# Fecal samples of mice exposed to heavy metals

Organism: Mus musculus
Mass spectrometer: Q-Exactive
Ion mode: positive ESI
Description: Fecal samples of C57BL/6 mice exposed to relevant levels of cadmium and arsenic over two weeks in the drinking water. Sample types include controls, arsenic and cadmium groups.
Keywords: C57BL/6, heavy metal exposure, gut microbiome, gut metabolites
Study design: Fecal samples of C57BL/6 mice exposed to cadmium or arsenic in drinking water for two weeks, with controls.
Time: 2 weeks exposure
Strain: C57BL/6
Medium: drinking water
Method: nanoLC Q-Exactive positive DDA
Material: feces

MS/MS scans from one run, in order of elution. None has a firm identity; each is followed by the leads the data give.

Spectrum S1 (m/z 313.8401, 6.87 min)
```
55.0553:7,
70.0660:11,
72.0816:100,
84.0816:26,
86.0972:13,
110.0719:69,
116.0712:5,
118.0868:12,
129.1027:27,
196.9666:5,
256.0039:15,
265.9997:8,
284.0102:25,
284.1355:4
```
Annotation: By mass alone: 110.0719 C5H8N3+, 86.0972 C5H12N+, 84.0816 C5H10N+, 72.0816 C4H10N+, 70.0660 C4H8N+. Possible markers: 110.0719 (histidine immonium), 84.0816 (lysine or pipecolate immonium).

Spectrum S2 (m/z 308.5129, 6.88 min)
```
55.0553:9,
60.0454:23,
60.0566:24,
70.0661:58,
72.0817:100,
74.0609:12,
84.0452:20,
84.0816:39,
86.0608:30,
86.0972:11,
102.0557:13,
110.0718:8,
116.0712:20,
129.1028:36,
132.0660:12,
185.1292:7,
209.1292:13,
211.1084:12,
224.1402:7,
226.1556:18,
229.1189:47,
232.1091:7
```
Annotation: By mass alone: 86.0608 C4H8NO+, 84.0816 C5H10N+, 72.0817 C4H10N+, 70.0661 C4H8N+, 60.0454 C2H6NO+. Possible markers: 84.0816 (lysine or pipecolate immonium), 70.0661 (proline immonium).

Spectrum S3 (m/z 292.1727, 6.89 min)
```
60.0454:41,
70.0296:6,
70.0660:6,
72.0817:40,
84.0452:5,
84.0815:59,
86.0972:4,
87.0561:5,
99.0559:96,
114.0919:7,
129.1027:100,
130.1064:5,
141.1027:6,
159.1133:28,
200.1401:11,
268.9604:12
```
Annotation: By mass alone: 84.0815 C5H10N+, 72.0817 C4H10N+, 70.0660 C4H8N+, 70.0296 C3H4NO+, 60.0454 C2H6NO+. Possible markers: 84.0815 (lysine or pipecolate immonium).
